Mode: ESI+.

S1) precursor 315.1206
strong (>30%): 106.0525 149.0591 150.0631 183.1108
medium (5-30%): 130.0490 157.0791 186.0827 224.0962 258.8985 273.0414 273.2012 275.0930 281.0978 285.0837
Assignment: Best ion formula, uncertain: C18H19O5+. This scan alone may not settle the call. Some main peaks are unassigned, so the spectrum may be mixed. Retention time: 0.9 min.

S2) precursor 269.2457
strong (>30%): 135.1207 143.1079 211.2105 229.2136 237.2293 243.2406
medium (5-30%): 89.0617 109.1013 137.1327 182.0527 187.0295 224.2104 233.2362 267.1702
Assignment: Fragments with one fitting formula: 137.1327 C10H17+, 109.1013 C8H13+. Formula: undetermined. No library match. Retention time: 0.9 min.

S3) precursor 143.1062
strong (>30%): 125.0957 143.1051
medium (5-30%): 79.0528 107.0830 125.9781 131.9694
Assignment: Precursor loses H2O to 125.0957. [M+H]+ of C8H14O2; a weak lead is gamma-Octanolactone, CCCCC1CCC(=O)O1 or something close to it. Retention time: 0.9 min.
Candidates for C8H14O2 [M+H]+, with the chance of each: 0.43 gamma-Octanolactone, CCCCC1CCC(=O)O1 | 0.05 2-ethyl-2-methyloxan-3-one, CCC1(C)OCCCC1=O | 0.03 1-(2-oxabicyclo[2.2.1]heptan-1-yl)ethanol, CC(O)C12CCC(CO1)C2 | 0.49 none of these

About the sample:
Sample origin: Homo sapiens
MS platform: maXis
Preparation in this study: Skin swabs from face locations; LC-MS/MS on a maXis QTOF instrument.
Time: day 1, 8 hours after first use
Material: facial skin swab
Treatment: Colgate facial cleanser
Project: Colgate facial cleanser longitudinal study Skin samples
Tags: Facial cleanser, skin, temporal
Accession: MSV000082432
